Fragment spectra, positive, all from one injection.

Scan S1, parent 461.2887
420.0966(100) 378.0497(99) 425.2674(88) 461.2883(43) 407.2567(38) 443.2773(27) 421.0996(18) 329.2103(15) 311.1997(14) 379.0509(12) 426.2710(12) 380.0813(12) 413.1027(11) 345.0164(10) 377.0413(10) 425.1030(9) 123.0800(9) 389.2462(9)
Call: Likely formula C27H40O6 ([M+H]+, ion C27H41O6+). Some main peaks are unassigned, so the spectrum may be mixed. RT 228 s.

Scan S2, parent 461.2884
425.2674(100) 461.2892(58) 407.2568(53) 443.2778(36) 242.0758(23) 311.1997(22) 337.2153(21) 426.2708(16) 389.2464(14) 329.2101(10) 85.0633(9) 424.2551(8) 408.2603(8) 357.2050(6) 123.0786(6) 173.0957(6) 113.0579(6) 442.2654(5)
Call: Likely formula C27H40O6 ([M+H]+, ion C27H41O6+). Class: Steroids and steroid derivatives. (p = 0.78). RT 243 s.
Assigned peaks: 173.0957: C12H13O+; 311.1997: C21H27O2+; 329.2101: C21H29O3+; 357.2050: C22H29O4+; 389.2464: C27H33O2+; 407.2568: C27H35O3+; 425.2674: C27H37O4+; 443.2778: C27H39O5+; 461.2892: C27H41O6+ precursor

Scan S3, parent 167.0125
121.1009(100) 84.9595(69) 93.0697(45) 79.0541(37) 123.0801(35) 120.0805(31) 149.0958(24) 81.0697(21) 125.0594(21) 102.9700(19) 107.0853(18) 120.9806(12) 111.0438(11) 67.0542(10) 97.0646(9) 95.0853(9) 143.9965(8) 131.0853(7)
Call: Probably not a sample metabolite as such: calcium adduct ion, CaC5H7N2O2+. This scan alone may not settle the call. (p = 0.84). RT 177 s.

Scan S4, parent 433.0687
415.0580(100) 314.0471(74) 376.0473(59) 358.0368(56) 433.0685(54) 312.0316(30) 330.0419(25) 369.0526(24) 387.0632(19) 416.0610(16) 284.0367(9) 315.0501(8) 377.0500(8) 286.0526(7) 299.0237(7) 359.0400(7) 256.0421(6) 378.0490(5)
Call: Probably not a sample metabolite as such: iron adduct ion, FeC18H21N2O7+. (p = 0.57). RT 269 s.

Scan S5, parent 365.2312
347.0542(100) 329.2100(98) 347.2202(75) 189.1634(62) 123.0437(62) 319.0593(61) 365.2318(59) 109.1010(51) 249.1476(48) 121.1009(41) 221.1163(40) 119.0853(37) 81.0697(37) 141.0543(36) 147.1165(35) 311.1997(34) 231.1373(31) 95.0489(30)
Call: Likely formula C21H32O5 ([M+H]+, ion C21H33O5+). (p = 0.90). RT 268 s.
Assigned peaks: 81.0697: C6H9+; 95.0489: C6H7O+; 109.1010: C8H13+; 119.0853: C9H11+; 121.1009: C9H13+; 123.0437: C7H7O2+; 141.0543: C7H9O3+; 147.1165: C11H15+; 189.1634: C14H21+; 221.1163: C13H17O3+; 231.1373: C15H19O2+; 249.1476: C15H21O3+; 311.1997: C21H27O2+; 329.2100: C21H29O3+; 347.2202: C21H31O4+; 365.2318: C21H33O5+ precursor

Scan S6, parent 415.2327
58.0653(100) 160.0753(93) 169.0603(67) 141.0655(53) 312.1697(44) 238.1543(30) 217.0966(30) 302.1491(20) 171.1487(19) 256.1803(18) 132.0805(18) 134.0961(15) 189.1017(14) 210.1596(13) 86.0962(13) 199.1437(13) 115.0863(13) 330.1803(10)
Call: [M+H]+ of C22H30N4O4; a weak lead is Tentoxin, CC(C)CC1NC(=O)C(C)N(C)C(=O)CNC(=O)C(=Cc2ccccc2)N(C)C1=O or something close to it. Class: Carboxylic acids and derivatives. (p = 0.67). RT 250 s.
Assigned peaks: 58.0653: C3H8N+; 86.0962: C5H12N+; 115.0863: C5H11N2O+; 132.0805: C9H10N+; 134.0961: C9H12N+; 141.0655: C6H9N2O2+; 160.0753: C10H10NO+; 169.0603: C7H9N2O3+; 171.1487: C9H19N2O+; 189.1017: C11H13N2O+; 199.1437: C10H19N2O2+; 210.1596: C11H20N3O+; 217.0966: C12H13N2O2+; 238.1543: C12H20N3O2+; 256.1803: C16H22N3+; 302.1491: C16H20N3O3+; 312.1697: C18H22N3O2+; 330.1803: C18H24N3O3+
Candidates for C22H30N4O4 [M+H]+, with the chance of each: Tentoxin, CC(C)CC1NC(=O)C(C)N(C)C(=O)CNC(=O)C(=Cc2ccccc2)N(C)C1=O (67%); other (33%)

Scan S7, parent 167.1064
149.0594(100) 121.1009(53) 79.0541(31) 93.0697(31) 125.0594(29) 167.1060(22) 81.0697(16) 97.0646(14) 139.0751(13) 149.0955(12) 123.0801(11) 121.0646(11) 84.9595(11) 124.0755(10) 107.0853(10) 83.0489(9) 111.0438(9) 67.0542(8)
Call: Likely formula C10H14O2 ([M+H]+, ion C10H15O2+). (p = 0.77). RT 199 s.
Assigned peaks: 67.0542: C5H7+; 79.0541: C6H7+; 81.0697: C6H9+; 83.0489: C5H7O+; 93.0697: C7H9+; 97.0646: C6H9O+; 107.0853: C8H11+; 111.0438: C6H7O2+; 121.0646: C8H9O+; 121.1009: C9H13+; 123.0801: C8H11O+; 125.0594: C7H9O2+; 139.0751: C8H11O2+; 149.0955: C10H13O+; 167.1060: C10H15O2+ precursor

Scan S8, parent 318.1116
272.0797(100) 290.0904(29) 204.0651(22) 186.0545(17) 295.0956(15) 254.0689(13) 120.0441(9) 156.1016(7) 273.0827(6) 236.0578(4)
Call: Likely metal adduct ion. (p = 0.56). RT 254 s.

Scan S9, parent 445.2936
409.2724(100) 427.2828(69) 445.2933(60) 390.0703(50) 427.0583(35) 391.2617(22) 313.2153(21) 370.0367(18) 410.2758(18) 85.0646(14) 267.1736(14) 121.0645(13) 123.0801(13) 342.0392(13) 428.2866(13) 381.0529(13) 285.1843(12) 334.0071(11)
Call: Likely formula C27H40O5 ([M+H]+, ion C27H41O5+). (p = 0.79). RT 272 s.
Assigned peaks: 85.0646: C5H9O+; 121.0645: C8H9O+; 123.0801: C8H11O+; 267.1736: C19H23O+; 285.1843: C19H25O2+; 313.2153: C21H29O2+; 391.2617: C27H35O2+; 409.2724: C27H37O3+; 427.2828: C27H39O4+; 445.2933: C27H41O5+ precursor

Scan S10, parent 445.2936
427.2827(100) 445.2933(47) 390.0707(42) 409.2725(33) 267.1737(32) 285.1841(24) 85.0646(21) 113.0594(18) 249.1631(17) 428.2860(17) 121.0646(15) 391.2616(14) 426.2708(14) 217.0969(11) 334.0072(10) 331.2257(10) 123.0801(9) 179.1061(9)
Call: Likely formula C27H40O5 ([M+H]+, ion C27H41O5+). Class: Steroids and steroid derivatives. (p = 0.81). RT 258 s.
Assigned peaks: 85.0646: C5H9O+; 113.0594: C6H9O2+; 121.0646: C8H9O+; 123.0801: C8H11O+; 179.1061: C11H15O2+; 267.1737: C19H23O+; 285.1841: C19H25O2+; 331.2257: C21H31O3+; 391.2616: C27H35O2+; 409.2725: C27H37O3+; 427.2827: C27H39O4+; 445.2933: C27H41O5+ precursor

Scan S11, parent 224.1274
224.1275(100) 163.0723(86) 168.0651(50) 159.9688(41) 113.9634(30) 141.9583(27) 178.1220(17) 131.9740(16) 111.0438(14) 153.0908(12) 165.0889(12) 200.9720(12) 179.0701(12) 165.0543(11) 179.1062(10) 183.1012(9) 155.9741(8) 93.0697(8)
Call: Ion formula probably C12H18NO3+. RT 175 s.

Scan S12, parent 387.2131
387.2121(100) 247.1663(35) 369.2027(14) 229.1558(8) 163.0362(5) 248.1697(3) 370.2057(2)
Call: Likely formula C21H32O5 ([M+Na]+, ion C21H32NaO5+). (p = 0.88). RT 243 s.
Assigned peaks: 163.0362: C7H8NaO3+; 229.1558: C14H22NaO+; 247.1663: C14H24NaO2+; 369.2027: C21H30NaO4+; 387.2121: C21H32NaO5+ precursor
Candidates for C21H32O5 [M+Na]+, with the chance of each: BCA 2, CC(=CCCC(C)C1=CCC(C)(O)C1CC1=C(O)C(O)CCC1=O)CO (8%); Talarolutin B, CC1CC(=O)C2=C(O1)OC1(C)CCC3C(C)(C)C(O)CC(O)C3(C)C1C2 (7%); Tricycloalternarene 6a, CC(CCC(O)C(C)(C)O)C1=CCC2(C)OC3=C(CC12)C(=O)CCC3O (4%); other (81%)

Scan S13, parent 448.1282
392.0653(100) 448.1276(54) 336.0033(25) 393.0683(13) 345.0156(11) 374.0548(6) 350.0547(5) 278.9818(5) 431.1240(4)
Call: Likely metal adduct ion. (p = 0.50). RT 249 s.

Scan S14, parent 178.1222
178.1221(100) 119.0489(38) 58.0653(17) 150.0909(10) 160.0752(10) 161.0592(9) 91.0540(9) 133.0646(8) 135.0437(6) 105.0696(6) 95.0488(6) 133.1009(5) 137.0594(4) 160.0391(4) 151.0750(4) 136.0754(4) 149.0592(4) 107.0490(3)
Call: Likely formula C11H15NO ([M+H]+, ion C11H16NO+). This scan alone may not settle the call. (p = 0.84). RT 171 s.
Assigned peaks: 58.0653: C3H8N+; 91.0540: C7H7+; 95.0488: C6H7O+; 105.0696: C8H9+; 107.0490: C7H7O+; 119.0489: C8H7O+; 133.0646: C9H9O+; 133.1009: C10H13+; 136.0754: C8H10NO+; 150.0909: C9H12NO+; 178.1221: C11H16NO+ precursor
Candidates, with the chance of each: Deterenol, CC(C)NCC(O)c1ccc(O)cc1 as [M+H-H2O]+ (6%); 6-propan-2-yl-4,5-dihydro-1-benzofuran-7-amine, CC(C)C1=C(N)c2occc2CC1 as [M+H]+ (3%); NCC1c2occc2CCC12CC2 as [M+H]+ (3%); other (88%)

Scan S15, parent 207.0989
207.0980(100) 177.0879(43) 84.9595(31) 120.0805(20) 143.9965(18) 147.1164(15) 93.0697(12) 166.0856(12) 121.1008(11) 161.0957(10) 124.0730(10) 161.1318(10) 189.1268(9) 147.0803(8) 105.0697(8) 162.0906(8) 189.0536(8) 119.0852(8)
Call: Losses from the precursor: CH2O to 177.0879. Fragments with one fitting formula: 121.1008 C9H13+, 93.0697 C7H9+. RT 201 s.

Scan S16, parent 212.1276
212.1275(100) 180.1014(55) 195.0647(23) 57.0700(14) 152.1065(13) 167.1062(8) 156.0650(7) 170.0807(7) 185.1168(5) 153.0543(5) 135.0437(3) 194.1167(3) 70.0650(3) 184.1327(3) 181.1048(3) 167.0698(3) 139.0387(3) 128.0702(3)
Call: Likely formula C11H17NO3 ([M+H]+, ion C11H18NO3+). (p = 0.84). RT 173 s.
Assigned peaks: 57.0700: C4H9+; 70.0650: C4H8N+; 128.0702: C6H10NO2+; 135.0437: C8H7O2+; 139.0387: C7H7O3+; 152.1065: C9H14NO+; 153.0543: C8H9O3+; 156.0650: C7H10NO3+; 167.0698: C9H11O3+; 167.1062: C10H15O2+; 170.0807: C8H12NO3+; 180.1014: C10H14NO2+; 184.1327: C10H18NO2+; 185.1168: C10H17O3+; 194.1167: C11H16NO2+; 212.1275: C11H18NO3+ precursor

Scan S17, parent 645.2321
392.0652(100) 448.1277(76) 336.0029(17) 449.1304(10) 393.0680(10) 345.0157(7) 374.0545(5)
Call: Ion formula probably C33H39O13+. The selected precursor is its M+2 isotope peak. RT 237 s.

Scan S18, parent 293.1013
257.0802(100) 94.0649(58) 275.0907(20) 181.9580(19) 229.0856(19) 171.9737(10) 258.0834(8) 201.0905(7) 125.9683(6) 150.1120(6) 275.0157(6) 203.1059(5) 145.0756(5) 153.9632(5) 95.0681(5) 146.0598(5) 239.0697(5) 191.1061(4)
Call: Likely Altenuene, COc1cc(O)c2c(c1)C1=CC(O)C(O)CC1(C)OC2=O or a close isomer (C15H16O6, [M+H]+). (p = 0.77). RT 174 s.
Assigned peaks: 191.1061: C12H15O2+; 201.0905: C13H13O2+; 203.1059: C13H15O2+; 229.0856: C14H13O3+; 239.0697: C15H11O3+; 257.0802: C15H13O4+; 275.0907: C15H15O5+
Candidates for C15H16O6 [M+H]+, with the chance of each: Altenuene, COc1cc(O)c2c(c1)C1=CC(O)C(O)CC1(C)OC2=O (48%); other (52%)

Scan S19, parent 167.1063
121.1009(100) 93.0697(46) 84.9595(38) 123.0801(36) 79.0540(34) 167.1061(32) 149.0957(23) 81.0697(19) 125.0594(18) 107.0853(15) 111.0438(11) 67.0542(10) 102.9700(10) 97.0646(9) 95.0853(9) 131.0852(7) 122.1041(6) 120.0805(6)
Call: Likely formula C10H14O2 ([M+H]+, ion C10H15O2+). (p = 0.75). RT 178 s.
Assigned peaks: 67.0542: C5H7+; 79.0540: C6H7+; 81.0697: C6H9+; 93.0697: C7H9+; 95.0853: C7H11+; 97.0646: C6H9O+; 107.0853: C8H11+; 111.0438: C6H7O2+; 121.1009: C9H13+; 123.0801: C8H11O+; 125.0594: C7H9O2+; 131.0852: C10H11+; 149.0957: C10H13O+; 167.1061: C10H15O2+ precursor
Candidates for C10H14O2 [M+H]+, with the chance of each: Perillic acid, C=C(C)C1CC=C(C(=O)O)CC1 (20%); myrtenic acid, CC1(C)C2CC=C(C(=O)O)C1C2 (6%); other (74%)

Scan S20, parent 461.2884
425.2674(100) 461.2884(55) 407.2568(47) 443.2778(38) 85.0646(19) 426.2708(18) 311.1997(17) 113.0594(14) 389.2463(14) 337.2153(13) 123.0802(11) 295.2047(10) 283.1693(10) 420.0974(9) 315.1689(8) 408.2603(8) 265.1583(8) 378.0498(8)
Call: Likely formula C27H40O6 ([M+H]+, ion C27H41O6+). Class: Steroids and steroid derivatives. (p = 0.79). RT 253 s.
Assigned peaks: 85.0646: C5H9O+; 113.0594: C6H9O2+; 123.0802: C8H11O+; 283.1693: C19H23O2+; 295.2047: C21H27O+; 311.1997: C21H27O2+; 389.2463: C27H33O2+; 407.2568: C27H35O3+; 425.2674: C27H37O4+; 443.2778: C27H39O5+; 461.2884: C27H41O6+ precursor

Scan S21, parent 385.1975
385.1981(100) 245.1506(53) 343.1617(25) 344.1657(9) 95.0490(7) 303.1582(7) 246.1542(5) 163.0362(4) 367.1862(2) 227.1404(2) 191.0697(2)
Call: Likely formula C21H30O5 ([M+Na]+, ion C21H30NaO5+). (p = 0.85). RT 258 s.
Assigned peaks: 95.0490: C6H7O+; 163.0362: C7H8NaO3+; 191.0697: C11H11O3+; 227.1404: C14H20NaO+; 245.1506: C14H22NaO2+; 303.1582: C18H23O4+; 367.1862: C21H28NaO4+; 385.1981: C21H30NaO5+ precursor
Candidates for C21H30O5 [M+Na]+, with the chance of each: Talarolutin A, CC1CC(=O)C2=C(O1)OC1(C)CCC3C(C)(C)C(O)CC(=O)C3(C)C1C2 (6%); CC1CC(=O)C2=C(O1)OC1(C)CCC3(O)C(C)(C)CCC(=O)C3(C)C1C2 (5%); CC(C=O)=CCCC(C)C1=CCC(C)(O)C1CC1=C(O)CCC(O)C1=O (4%); other (85%)

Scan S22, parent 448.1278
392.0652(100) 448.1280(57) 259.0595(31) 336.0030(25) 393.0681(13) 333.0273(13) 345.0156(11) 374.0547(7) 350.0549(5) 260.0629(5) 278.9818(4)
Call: Formula candidates: C18H28NO8P2+ 0.36. Losses from the precursor: C4H8 to 392.0652. RT 270 s.

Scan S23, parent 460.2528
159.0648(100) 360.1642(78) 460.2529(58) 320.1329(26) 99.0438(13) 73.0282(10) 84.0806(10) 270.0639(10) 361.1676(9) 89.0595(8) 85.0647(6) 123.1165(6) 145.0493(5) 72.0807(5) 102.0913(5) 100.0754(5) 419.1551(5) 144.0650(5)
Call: Likely formula C22H37NO9 ([M+H]+, ion C22H38NO9+). (p = 0.78). RT 192 s.
Assigned peaks: 72.0807: C4H10N+; 73.0282: C3H5O2+; 84.0806: C5H10N+; 85.0647: C5H9O+; 89.0595: C4H9O2+; 99.0438: C5H7O2+; 100.0754: C5H10NO+; 102.0913: C5H12NO+; 123.1165: C9H15+; 144.0650: C6H10NO3+; 145.0493: C6H9O4+; 159.0648: C7H11O4+; 320.1329: C13H22NO8+; 360.1642: C16H26NO8+; 460.2529: C22H38NO9+ precursor
Candidates for C22H37NO9 [M+H]+, with the chance of each: COC(=O)CCC(=O)OCCOC(=O)CCC(=O)OCCN1C(C)(C)CC(O)CC1(C)C (in silico) (18%); other (82%)

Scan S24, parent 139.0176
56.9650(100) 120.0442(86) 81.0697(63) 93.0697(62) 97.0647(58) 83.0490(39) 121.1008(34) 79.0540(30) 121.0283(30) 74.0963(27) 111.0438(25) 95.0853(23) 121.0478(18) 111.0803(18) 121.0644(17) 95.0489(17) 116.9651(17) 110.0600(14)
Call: Not annotated. RT 175 s.

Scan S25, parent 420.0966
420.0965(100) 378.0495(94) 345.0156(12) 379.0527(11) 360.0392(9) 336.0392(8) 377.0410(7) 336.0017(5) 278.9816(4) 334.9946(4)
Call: Probably not a sample metabolite as such: iron adduct ion, FeC18H24N2O6+. (p = 0.83). RT 207 s.

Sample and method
Organism or sample type: Alternaria
MS platform: Q Exactive
Study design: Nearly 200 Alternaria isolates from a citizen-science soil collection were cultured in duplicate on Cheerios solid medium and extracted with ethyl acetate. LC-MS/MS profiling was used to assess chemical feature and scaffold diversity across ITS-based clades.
Time: 3 weeks
Material: fungal culture extract
Extract: ethyl acetate
Method: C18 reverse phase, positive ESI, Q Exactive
Dataset: Chemical and Genetic Fungal Diversity
